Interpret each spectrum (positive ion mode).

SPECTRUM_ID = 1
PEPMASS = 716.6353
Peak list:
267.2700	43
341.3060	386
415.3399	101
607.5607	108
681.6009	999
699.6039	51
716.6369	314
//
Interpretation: Tentatively CCCCCCCCCCCCCCCCCC(=O)OCC(O)COCC(CO)OC(=O)CCCCCCCCCCCCCCCCC or a related isomer (C42H82O7, [M+NH4]+). Likely class: Glycerolipids. Estimated probability 0.53. tR 502 s.
Peak formulas, by exact mass: 267.2700 C18H35O+; 341.3060 C21H41O3+; 415.3399 C24H47O5+; 681.6009 C42H81O6+ (loss of H2O + NH3); 716.6369 C42H86NO7+ precursor
Possible structures for C42H82O7 [M+NH4]+ (probability): 12% CCCCCCCCCCCCCCCCCC(=O)OCC(O)COCC(O)COC(=O)CCCCCCCCCCCCCCCCC; 7% CCCCCCCCCCCCCCCCCC(=O)OCC(COCC(O)CO)OC(=O)CCCCCCCCCCCCCCCCC; 6% CCCCCCCCCCCCCCCCCC(=O)OC(CO)COCC(CO)OC(=O)CCCCCCCCCCCCCCCCC; 4% CCCCCCCCCCCCCCCCCC(=O)OCC(O)COCC(CO)OC(=O)CCCCCCCCCCCCCCCCC; 3% CCCCCCCCCCCCCCCCCC(=O)OCC(COC(=O)CCCCCCCCCCCCCCCCC)OCC(O)CO (in silico); 68% not listed

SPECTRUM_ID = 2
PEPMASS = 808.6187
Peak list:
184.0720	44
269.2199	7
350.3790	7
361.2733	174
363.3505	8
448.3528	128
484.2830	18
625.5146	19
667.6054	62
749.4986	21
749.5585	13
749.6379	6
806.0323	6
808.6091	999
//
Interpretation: Precursor loses C2H8NO4P to 667.6054. No confident formula. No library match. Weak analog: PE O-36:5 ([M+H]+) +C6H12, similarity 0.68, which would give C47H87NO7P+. tR 504 s.

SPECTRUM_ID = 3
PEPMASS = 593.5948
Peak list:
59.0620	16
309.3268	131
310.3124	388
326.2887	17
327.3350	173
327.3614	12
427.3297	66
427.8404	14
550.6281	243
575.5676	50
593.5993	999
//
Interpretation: Best ion formula, uncertain: C38H77N2O2+. This scan alone may not settle the call. Estimated probability 0.74. tR 499 s.
Peak formulas, by exact mass: 309.3268 C20H41N2+; 310.3124 C20H40NO+; 593.5993 C38H77N2O2+ precursor
Possible structures for C38H76N2O2 [M+H]+ (probability): 24% CCCCCCCCCCCCCCCCCC(=O)NCCNC(=O)CCCCCCCCCCCCCCCCC; 4% CC(C)CCCCCCCCCCCCCCC(=O)NCCNC(=O)CCCCCCCCCCCCCCC(C)C; 72% not listed

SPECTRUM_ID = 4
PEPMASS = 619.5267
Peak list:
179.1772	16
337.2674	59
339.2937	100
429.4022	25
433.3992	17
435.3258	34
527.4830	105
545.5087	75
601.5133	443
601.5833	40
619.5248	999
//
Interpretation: Ranked ion formulas (unconfirmed): C34H71N2O7+, score 0.58. The first would be C34H70N2O7 as [M+H]+. If C34H71N2O7+: fragment formulas: 601.5133 C34H69N2O6+, 527.4830 C31H63N2O4+. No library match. tR 467 s.

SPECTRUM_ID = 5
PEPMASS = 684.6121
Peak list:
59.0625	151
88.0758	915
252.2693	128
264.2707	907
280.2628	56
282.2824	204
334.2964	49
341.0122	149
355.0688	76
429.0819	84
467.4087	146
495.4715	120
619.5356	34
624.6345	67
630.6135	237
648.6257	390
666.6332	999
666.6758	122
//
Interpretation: Best ion formula, uncertain: C41H82NO6+. Another ion of the same compound would help confirm this. tR 513 s.

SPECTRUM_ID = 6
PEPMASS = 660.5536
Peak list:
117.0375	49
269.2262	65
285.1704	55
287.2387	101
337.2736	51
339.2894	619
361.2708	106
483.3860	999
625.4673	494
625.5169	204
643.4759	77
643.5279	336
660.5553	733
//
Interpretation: The ion is C41H74NO5+. tR 463 s.

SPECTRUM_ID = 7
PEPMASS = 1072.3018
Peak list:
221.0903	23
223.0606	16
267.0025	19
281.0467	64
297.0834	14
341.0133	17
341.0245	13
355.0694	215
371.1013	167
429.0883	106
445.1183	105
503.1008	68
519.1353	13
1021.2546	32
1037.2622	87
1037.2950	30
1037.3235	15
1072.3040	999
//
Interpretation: Likely siloxane background ion. Estimated probability 0.95. tR 464 s.

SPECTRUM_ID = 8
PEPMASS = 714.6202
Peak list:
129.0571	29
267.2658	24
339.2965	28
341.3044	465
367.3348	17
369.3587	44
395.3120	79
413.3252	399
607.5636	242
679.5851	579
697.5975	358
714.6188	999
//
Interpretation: Precursor loses NH3 to 697.5975, H2O + NH3 to 679.5851. No confident formula. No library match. tR 528 s.

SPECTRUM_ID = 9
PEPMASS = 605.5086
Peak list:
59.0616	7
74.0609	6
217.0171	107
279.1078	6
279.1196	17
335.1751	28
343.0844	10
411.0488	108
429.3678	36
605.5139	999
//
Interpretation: Best ion formula, uncertain: C36H70NaO5+. Another ion of the same compound would help confirm this. tR 499 s.

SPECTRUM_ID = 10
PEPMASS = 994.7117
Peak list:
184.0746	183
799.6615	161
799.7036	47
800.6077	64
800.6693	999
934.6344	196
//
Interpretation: A weak lead: Hex2Cer 42:2;O2, C54H101NO13, [M+Na]+. Another ion of the same compound would help confirm this. Estimated probability 0.51. tR 467 s.
Peak formulas, by exact mass: 184.0746 C10H11NNaO+; 799.7036 C48H95O8+

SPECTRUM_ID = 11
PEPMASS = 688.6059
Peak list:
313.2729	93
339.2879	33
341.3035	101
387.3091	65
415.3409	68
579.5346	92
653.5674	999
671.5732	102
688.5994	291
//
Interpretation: C40H82NO7+; most likely C40H78O7 as [M+NH4]+. No structure assigned. tR 482 s.

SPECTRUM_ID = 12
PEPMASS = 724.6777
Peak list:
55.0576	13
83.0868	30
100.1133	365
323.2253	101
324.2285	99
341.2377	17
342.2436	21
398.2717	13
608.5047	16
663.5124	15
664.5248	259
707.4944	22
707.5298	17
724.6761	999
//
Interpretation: By mass alone: 100.1133 C6H14N+, 83.0868 C6H11+. No confident formula. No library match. tR 535 s.

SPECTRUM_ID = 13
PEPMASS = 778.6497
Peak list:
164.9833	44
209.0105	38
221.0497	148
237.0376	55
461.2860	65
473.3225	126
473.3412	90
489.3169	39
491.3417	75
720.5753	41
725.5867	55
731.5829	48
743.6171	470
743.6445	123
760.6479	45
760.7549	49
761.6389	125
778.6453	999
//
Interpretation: Precursor loses H2O + NH3 to 743.6171. No confident formula. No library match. tR 530 s.

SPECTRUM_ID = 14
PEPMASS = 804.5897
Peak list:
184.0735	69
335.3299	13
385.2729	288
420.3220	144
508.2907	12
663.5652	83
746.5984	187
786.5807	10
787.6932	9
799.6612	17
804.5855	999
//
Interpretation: No confident formula. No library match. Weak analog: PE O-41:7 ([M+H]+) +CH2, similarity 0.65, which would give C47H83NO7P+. tR 469 s.

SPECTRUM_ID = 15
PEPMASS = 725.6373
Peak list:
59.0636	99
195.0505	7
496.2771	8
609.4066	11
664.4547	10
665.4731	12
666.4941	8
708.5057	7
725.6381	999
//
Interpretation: Best ion formula, uncertain: C43H85N2O6+. Another ion of the same compound would help confirm this. tR 461 s.

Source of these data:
Organism: Homo sapiens
Method: positive mode QTOF
Material: fasted plasma
Clinical group: healthy control
Title: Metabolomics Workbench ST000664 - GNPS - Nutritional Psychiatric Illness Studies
